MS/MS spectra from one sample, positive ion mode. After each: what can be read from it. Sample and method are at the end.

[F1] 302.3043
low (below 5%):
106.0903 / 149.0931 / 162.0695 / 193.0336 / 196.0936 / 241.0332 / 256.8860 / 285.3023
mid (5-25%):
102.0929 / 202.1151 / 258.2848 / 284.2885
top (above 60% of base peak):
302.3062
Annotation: Tentative composition C18H40NO2+. Retention 5.5 min.

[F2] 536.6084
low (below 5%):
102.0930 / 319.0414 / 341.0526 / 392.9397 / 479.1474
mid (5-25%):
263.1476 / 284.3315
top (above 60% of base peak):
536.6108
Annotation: Tentative composition C37H78N+. A better scan would help confirm this. Retention 6.6 min.

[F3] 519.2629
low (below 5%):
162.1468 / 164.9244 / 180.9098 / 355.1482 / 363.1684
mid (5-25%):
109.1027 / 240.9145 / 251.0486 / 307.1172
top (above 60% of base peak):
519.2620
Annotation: Tentative composition C24H40N4NaO5S+. Another ion of the same compound would help confirm this. Retention 7.1 min.

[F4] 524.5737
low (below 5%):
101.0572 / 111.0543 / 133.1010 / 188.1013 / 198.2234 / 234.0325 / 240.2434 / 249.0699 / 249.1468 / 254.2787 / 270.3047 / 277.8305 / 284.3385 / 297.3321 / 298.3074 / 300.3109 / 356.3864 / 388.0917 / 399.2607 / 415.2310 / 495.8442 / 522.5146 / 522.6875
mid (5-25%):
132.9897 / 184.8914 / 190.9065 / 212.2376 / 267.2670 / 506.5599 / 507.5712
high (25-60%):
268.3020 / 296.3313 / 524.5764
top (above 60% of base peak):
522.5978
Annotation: C35H74NO+; most likely C35H73NO as [M+H]+. No structure assigned. Retention 8.9 min.

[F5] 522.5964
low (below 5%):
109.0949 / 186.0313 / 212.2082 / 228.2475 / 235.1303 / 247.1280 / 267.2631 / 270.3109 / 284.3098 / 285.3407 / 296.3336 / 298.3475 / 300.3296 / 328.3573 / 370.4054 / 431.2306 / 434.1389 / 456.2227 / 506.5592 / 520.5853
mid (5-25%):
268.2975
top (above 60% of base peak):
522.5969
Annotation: Tentative composition C36H76N+. Retention 12.1 min.

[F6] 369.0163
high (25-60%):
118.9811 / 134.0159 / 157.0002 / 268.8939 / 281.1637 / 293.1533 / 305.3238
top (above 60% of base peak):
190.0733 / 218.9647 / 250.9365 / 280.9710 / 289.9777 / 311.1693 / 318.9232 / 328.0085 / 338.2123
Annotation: Tentative composition C12H16KN2O5P2+. Retention 12.7 min.

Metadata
Instrument: maXis
Run type: blank
Method: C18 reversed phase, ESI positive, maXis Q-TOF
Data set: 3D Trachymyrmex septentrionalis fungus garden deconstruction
